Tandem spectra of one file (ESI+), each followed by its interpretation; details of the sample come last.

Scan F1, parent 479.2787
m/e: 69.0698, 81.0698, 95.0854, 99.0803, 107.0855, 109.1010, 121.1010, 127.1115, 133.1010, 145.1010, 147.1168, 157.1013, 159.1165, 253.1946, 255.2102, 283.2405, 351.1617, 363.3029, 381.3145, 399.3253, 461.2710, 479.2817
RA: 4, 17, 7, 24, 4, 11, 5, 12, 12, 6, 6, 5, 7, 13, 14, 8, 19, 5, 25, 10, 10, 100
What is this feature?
By mass alone: 159.1165 C12H15+, 157.1013 C12H13+, 147.1168 C11H15+, 145.1010 C11H13+, 133.1010 C10H13+, 127.1115 C8H15O+, 121.1010 C9H13+, 109.1010 C8H13+, 107.0855 C8H11+, 99.0803 C6H11O+, 95.0854 C7H11+, 81.0698 C6H9+, 69.0698 C5H9+. No formula scored well. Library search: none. RT = 766 s

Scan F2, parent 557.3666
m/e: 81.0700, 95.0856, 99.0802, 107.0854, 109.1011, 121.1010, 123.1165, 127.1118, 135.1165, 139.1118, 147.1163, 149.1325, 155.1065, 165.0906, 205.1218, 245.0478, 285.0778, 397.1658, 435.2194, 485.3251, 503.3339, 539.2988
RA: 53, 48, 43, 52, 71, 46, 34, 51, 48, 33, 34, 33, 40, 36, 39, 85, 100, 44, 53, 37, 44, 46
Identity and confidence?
Mass differences fit 3 H2O to 503.3339. By mass alone: 155.1065 C9H15O2+, 149.1325 C11H17+, 147.1163 C11H15+, 139.1118 C9H15O+, 135.1165 C10H15+, 127.1118 C8H15O+, 123.1165 C9H15+, 121.1010 C9H13+, 109.1011 C8H13+, 107.0854 C8H11+, 99.0802 C6H11O+, 95.0856 C7H11+, 81.0700 C6H9+. No formula scored well. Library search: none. RT = 767 s

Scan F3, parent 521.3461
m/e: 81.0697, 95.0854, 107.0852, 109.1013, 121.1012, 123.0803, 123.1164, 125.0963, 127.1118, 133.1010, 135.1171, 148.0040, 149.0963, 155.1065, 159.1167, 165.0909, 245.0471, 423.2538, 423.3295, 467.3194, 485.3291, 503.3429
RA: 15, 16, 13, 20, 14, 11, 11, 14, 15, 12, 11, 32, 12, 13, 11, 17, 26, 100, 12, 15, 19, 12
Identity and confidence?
Ion formula probably C30H49O7+. RT = 768 s.
Peak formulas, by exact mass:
423.2538: C27H35O4+ (C3H14O3 lost)
165.0909: C10H13O2+
159.1167: C12H15+
155.1065: C9H15O2+
149.0963: C10H13O+
135.1171: C10H15+
133.1010: C10H13+
127.1118: C8H15O+
125.0963: C8H13O+
123.1164: C9H15+
123.0803: C8H11O+
121.1012: C9H13+
109.1013: C8H13+
107.0852: C8H11+
95.0854: C7H11+
81.0697: C6H9+

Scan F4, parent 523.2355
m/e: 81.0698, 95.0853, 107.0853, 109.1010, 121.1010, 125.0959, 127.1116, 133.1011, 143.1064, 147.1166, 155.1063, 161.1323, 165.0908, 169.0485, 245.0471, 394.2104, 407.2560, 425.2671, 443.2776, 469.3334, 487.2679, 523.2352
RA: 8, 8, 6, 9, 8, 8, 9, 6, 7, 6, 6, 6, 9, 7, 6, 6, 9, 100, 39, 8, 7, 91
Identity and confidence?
Ion formula probably C27H39O8S+. RT = 766 s.
Peak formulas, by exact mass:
523.2352: precursor
443.2776: C27H39O5+ (SO3 lost)
425.2671: C27H37O4+ (H2O4S lost)
245.0471: C10H13O5S+
169.0485: C8H9O4+
165.0908: C10H13O2+
161.1323: C12H17+
155.1063: C9H15O2+
147.1166: C11H15+
143.1064: C8H15O2+
133.1011: C10H13+
127.1116: C8H15O+
125.0959: C8H13O+
121.1010: C9H13+
109.1010: C8H13+
107.0853: C8H11+
95.0853: C7H11+
81.0698: C6H9+

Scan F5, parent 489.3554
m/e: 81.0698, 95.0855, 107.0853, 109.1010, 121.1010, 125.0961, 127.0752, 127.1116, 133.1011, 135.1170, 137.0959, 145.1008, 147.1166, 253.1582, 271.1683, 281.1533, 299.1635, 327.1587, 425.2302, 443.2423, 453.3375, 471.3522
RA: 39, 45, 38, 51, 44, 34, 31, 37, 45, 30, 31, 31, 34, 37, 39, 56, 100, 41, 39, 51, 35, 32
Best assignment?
Ion formula probably C30H49O5+. RT = 770 s.
Peak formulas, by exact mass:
453.3375: C30H45O3+ (2 H2O lost)
271.1683: C18H23O2+
253.1582: C18H21O+
147.1166: C11H15+
145.1008: C11H13+
137.0959: C9H13O+
135.1170: C10H15+
133.1011: C10H13+
127.1116: C8H15O+
127.0752: C7H11O2+
125.0961: C8H13O+
121.1010: C9H13+
109.1010: C8H13+
107.0853: C8H11+
95.0855: C7H11+
81.0698: C6H9+

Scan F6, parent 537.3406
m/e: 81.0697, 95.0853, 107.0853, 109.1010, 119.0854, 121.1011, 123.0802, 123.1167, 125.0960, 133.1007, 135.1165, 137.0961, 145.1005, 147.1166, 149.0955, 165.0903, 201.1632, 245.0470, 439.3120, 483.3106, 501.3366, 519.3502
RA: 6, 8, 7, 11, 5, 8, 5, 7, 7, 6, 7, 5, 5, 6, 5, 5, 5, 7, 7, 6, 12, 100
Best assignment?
By mass alone: 147.1166 C11H15+, 137.0961 C9H13O+, 135.1165 C10H15+, 133.1007 C10H13+, 125.0960 C8H13O+, 123.1167 C9H15+, 123.0802 C8H11O+, 121.1011 C9H13+, 119.0854 C9H11+, 109.1010 C8H13+, 107.0853 C8H11+, 95.0853 C7H11+, 81.0697 C6H9+. No formula scored well. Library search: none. RT = 766 s

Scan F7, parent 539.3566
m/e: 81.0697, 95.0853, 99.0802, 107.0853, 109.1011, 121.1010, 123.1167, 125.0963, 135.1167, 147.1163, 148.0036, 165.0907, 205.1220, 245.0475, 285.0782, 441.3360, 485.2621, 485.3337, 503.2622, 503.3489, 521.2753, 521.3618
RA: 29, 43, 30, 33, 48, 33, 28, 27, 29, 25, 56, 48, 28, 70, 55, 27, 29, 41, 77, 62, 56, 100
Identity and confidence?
By mass alone: 147.1163 C11H15+, 135.1167 C10H15+, 125.0963 C8H13O+, 123.1167 C9H15+, 121.1010 C9H13+, 109.1011 C8H13+, 107.0853 C8H11+, 99.0802 C6H11O+, 95.0853 C7H11+, 81.0697 C6H9+. No formula scored well. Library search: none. RT = 766 s

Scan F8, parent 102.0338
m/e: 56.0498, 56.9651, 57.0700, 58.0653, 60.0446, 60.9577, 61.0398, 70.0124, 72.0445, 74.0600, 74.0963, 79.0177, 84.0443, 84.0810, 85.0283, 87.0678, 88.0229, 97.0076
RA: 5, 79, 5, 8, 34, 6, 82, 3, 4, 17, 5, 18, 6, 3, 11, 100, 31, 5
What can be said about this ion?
No formula scored well. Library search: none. RT = 769 s

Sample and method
Species: Homo sapiens
Method: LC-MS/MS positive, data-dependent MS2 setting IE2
Material: meconium
Project: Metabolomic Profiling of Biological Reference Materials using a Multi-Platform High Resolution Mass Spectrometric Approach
